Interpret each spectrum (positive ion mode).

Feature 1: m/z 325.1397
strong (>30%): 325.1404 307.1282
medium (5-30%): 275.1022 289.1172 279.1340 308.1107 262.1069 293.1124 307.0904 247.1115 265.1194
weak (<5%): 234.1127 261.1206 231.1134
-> No confident match or formula. RT = 2.2 min

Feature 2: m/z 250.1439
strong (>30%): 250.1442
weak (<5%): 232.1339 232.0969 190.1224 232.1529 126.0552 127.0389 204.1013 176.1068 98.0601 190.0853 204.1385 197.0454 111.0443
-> By mass alone: 127.0389 C6H7O3+, 126.0552 C6H8NO2+, 111.0443 C6H7O2+, 98.0601 C5H8NO+. RT = 2.2 min

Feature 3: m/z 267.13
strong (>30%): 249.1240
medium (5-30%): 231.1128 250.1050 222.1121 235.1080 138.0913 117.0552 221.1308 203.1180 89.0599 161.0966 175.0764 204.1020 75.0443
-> Reads as calcium adduct ion (CaC10H27O3S+). (p = 0.51). RT = 2.2 min

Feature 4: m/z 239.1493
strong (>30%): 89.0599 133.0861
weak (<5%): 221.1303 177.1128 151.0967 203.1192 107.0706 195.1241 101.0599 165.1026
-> By mass alone: 133.0861 C6H13O3+, 89.0599 C4H9O2+. Commonly read as 133.0861 (polyethylene glycol unit), 89.0599 (polyethylene glycol unit), though other structures fit. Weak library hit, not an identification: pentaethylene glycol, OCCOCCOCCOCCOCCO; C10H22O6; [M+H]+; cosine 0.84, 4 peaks. RT = 2.3 min

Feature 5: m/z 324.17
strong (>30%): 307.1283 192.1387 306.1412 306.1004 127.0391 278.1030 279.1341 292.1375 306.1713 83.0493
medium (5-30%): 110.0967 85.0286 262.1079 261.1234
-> By mass alone: 110.0967 C7H12N+, 85.0286 C4H5O2+, 83.0493 C5H7O+. RT = 2.3 min

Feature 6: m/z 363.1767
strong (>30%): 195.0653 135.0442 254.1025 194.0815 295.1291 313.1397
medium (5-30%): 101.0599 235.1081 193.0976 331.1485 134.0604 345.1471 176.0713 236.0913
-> By mass alone: 101.0599 C5H9O2+. RT = 2.3 min

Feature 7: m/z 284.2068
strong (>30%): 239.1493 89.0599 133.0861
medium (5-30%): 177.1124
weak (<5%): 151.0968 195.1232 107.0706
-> No annotation. RT = 2.3 min

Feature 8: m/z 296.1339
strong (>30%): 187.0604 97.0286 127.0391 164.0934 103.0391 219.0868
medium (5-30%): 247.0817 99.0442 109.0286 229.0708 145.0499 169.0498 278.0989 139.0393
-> By mass alone: 164.0934 C7H10N5+, 145.0499 C6H9O4+, 103.0391 C4H7O3+, 99.0442 C5H7O2+. RT = 2.4 min

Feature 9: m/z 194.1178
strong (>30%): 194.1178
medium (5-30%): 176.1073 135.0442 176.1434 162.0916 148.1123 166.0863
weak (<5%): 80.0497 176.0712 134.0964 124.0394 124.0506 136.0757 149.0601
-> By mass alone: 148.1123 C10H14N+, 136.0757 C8H10NO+, 134.0964 C9H12N+, 124.0506 C5H6N3O+, 124.0394 C6H6NO2+, 80.0497 C5H6N+. RT = 2.4 min

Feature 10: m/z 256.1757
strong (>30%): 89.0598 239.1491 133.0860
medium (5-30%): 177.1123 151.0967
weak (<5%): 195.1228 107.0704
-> By mass alone: 151.0967 C6H15O4+. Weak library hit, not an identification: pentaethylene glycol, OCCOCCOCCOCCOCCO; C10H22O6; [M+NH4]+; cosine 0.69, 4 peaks. RT = 2.4 min

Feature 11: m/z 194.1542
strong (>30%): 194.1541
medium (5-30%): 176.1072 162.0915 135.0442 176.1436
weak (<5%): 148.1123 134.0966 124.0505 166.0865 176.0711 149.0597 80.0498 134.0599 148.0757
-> By mass alone: 148.1123 C10H14N+, 134.0966 C9H12N+, 80.0498 C5H6N+. RT = 2.4 min

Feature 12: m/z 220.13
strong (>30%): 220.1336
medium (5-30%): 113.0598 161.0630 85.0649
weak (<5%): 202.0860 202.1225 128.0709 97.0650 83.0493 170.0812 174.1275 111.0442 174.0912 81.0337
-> By mass alone: 174.0912 C11H12NO+, 128.0709 C6H10NO2+, 113.0598 C6H9O2+, 111.0442 C6H7O2+, 97.0650 C6H9O+, 85.0649 C5H9O+, 83.0493 C5H7O+, 81.0337 C5H5O+. RT = 2.4 min

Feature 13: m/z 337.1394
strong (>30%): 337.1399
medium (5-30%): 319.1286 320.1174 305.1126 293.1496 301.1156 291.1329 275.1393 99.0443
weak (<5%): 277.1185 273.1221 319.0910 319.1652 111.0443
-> By mass alone: 111.0443 C6H7O2+, 99.0443 C5H7O2+. RT = 2.4 min

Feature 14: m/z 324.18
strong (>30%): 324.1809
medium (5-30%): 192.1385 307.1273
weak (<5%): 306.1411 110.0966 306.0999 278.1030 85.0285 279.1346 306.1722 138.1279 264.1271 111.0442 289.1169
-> By mass alone: 138.1279 C9H16N+, 111.0442 C6H7O2+, 110.0966 C7H12N+, 85.0285 C4H5O2+. RT = 2.4 min

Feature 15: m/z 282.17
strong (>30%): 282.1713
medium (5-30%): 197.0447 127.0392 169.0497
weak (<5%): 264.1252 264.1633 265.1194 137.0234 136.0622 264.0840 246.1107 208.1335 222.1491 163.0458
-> By mass alone: 169.0497 C8H9O4+, 136.0622 C5H6N5+, 127.0392 C6H7O3+. RT = 2.4 min

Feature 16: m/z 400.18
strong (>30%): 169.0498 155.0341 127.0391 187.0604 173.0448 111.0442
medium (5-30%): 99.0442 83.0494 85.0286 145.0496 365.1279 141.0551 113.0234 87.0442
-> By mass alone: 173.0448 C7H9O5+, 169.0498 C8H9O4+, 155.0341 C7H7O4+, 145.0496 C6H9O4+, 141.0551 C7H9O3+, 127.0391 C6H7O3+, 113.0234 C5H5O3+, 111.0442 C6H7O2+, 99.0442 C5H7O2+, 87.0442 C4H7O2+, 85.0286 C4H5O2+, 83.0494 C5H7O+. RT = 2.4 min

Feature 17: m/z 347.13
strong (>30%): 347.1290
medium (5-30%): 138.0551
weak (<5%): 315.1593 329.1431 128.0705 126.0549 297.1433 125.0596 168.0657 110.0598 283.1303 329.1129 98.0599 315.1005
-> By mass alone: 138.0551 C7H8NO2+, 128.0705 C6H10NO2+, 126.0549 C6H8NO2+, 125.0596 C7H9O2+, 110.0598 C6H8NO+, 98.0599 C5H8NO+. RT = 2.5 min

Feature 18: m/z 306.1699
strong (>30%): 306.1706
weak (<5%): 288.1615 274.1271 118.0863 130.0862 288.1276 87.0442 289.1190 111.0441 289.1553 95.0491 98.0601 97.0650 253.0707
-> By mass alone: 130.0862 C6H12NO2+, 118.0863 C5H12NO2+, 111.0441 C6H7O2+, 98.0601 C5H8NO+, 97.0650 C6H9O+, 95.0491 C6H7O+, 87.0442 C4H7O2+. RT = 2.5 min

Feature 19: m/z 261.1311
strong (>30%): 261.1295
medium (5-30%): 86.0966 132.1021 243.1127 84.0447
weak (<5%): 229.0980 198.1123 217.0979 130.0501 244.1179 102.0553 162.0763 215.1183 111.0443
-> By mass alone: 132.1021 C6H14NO2+, 102.0553 C4H8NO2+, 86.0966 C5H12N+, 84.0447 C4H6NO+. Commonly read as 86.0966 (leucine or isoleucine immonium), 84.0447 (glutamate or glutamine fragment), though other structures fit. RT = 2.5 min

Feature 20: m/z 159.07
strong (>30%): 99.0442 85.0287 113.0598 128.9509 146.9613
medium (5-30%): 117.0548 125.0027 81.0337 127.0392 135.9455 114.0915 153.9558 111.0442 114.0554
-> Reads as inorganic or metal-containing ion. This scan alone may not settle the call. (p = 0.78). RT = 2.5 min

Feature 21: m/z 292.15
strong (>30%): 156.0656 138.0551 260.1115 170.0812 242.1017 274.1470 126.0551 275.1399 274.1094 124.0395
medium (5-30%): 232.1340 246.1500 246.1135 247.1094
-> By mass alone: 170.0812 C8H12NO3+, 156.0656 C7H10NO3+, 126.0551 C6H8NO2+. RT = 2.5 min

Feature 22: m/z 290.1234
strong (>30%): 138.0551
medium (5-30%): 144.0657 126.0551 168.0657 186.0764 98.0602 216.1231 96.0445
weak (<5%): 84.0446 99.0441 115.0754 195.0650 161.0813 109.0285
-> By mass alone: 168.0657 C8H10NO3+, 144.0657 C6H10NO3+, 138.0551 C7H8NO2+, 126.0551 C6H8NO2+, 98.0602 C5H8NO+, 96.0445 C5H6NO+. RT = 2.5 min

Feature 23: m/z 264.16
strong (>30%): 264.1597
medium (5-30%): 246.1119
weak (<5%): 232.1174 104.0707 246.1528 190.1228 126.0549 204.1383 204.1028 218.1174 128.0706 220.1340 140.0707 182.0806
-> By mass alone: 140.0707 C7H10NO2+, 128.0706 C6H10NO2+, 126.0549 C6H8NO2+, 104.0707 C4H10NO2+. RT = 2.5 min

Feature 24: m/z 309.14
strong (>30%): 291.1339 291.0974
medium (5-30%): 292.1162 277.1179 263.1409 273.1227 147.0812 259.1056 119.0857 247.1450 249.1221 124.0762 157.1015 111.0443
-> Reads as metal adduct ion. (p = 0.69). RT = 2.5 min

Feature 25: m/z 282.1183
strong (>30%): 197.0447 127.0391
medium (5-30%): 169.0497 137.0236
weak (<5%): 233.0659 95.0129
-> No confident match or formula. RT = 2.5 min

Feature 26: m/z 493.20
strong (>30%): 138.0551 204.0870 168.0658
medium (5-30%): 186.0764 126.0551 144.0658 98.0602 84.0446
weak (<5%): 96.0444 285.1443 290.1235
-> By mass alone: 168.0658 C8H10NO3+, 144.0658 C6H10NO3+, 138.0551 C7H8NO2+, 126.0551 C6H8NO2+, 98.0602 C5H8NO+, 84.0446 C4H6NO+. RT = 2.5 min

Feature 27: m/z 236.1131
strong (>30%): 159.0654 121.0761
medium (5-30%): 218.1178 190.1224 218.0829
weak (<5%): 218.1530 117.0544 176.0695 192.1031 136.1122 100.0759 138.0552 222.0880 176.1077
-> By mass alone: 159.0654 C7H11O4+, 121.0761 C7H9N2+. RT = 2.5 min

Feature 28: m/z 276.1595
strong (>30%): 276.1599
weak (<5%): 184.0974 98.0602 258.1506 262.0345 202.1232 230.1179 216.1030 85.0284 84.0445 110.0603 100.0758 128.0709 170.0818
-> By mass alone: 170.0818 C8H12NO3+, 128.0709 C6H10NO2+, 110.0603 C6H8NO+, 100.0758 C5H10NO+, 98.0602 C5H8NO+, 85.0284 C4H5O2+, 84.0445 C4H6NO+. Commonly read as 84.0445 (glutamate or glutamine fragment), though other structures fit. RT = 2.5 min

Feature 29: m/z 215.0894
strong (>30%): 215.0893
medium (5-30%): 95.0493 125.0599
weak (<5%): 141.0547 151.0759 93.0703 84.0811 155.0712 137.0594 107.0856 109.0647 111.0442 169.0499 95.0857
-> By mass alone: 169.0499 C8H9O4+, 141.0547 C7H9O3+, 109.0647 C7H9O+, 84.0811 C5H10N+. Commonly read as 84.0811 (lysine or pipecolate immonium), though other structures fit. RT = 2.6 min

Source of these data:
Source given for the study: environmental samples
Acquired on: Q Exactive
Preparation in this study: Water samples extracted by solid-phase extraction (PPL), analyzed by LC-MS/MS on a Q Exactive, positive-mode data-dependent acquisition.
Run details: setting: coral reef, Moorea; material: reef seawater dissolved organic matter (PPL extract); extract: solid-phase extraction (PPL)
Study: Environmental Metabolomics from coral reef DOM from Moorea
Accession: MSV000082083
